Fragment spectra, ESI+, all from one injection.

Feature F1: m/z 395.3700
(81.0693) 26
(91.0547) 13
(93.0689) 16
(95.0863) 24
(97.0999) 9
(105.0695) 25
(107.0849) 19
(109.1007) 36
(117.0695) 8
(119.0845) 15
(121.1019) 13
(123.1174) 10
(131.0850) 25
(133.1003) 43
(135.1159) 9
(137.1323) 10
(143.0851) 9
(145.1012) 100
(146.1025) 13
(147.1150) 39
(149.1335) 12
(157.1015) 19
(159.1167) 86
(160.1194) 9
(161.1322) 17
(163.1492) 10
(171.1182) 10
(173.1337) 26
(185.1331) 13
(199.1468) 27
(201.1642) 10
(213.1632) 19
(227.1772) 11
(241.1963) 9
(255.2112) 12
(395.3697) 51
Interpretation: Tentative formulas, best first: C29H47+ (score 0.56, explains 92%). Assuming C29H47+: peaks explained: 255.2112 C19H27+, 227.1772 C17H23+, 213.1632 C16H21+, 201.1642 C15H21+, 199.1468 C15H19+, 185.1331 C14H17+, 161.1322 C12H17+, 159.1167 C12H15+, 157.1015 C12H13+, 147.1150 C11H15+, 145.1012 C11H13+, 143.0851 C11H11+, 137.1323 C10H17+, 135.1159 C10H15+, 133.1003 C10H13+, 131.0850 C10H11+, 123.1174 C9H15+, 121.1019 C9H13+, 119.0845 C9H11+, 117.0695 C9H9+, 109.1007 C8H13+, 107.0849 C8H11+, 105.0695 C8H9+, 97.0999 C7H13+, 95.0863 C7H11+, 93.0689 C7H9+, 91.0547 C7H7+, 81.0693 C6H9+. tR 7.7 min.

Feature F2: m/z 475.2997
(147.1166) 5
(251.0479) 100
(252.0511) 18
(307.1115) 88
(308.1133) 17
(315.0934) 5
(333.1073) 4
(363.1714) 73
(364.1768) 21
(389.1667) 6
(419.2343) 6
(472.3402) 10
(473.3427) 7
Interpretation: Ion C28H44O4P+, likely [M+H]+ of C28H43O4P; structure open. tR 8.0 min.

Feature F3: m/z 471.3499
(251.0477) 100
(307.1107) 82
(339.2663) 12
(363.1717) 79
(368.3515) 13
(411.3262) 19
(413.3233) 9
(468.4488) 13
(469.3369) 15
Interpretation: Tentative composition C30H47O4+. A better scan would help confirm this. tR 8.0 min.

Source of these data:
Organism or sample type: Homo sapiens
Instrument: maXis
Preparation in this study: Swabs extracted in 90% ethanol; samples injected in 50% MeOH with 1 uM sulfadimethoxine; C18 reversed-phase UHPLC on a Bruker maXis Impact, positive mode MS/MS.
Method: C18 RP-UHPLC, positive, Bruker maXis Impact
Treatment: after probiotic supplement
Clinical group: pregnant
Material: rectal swab
Project: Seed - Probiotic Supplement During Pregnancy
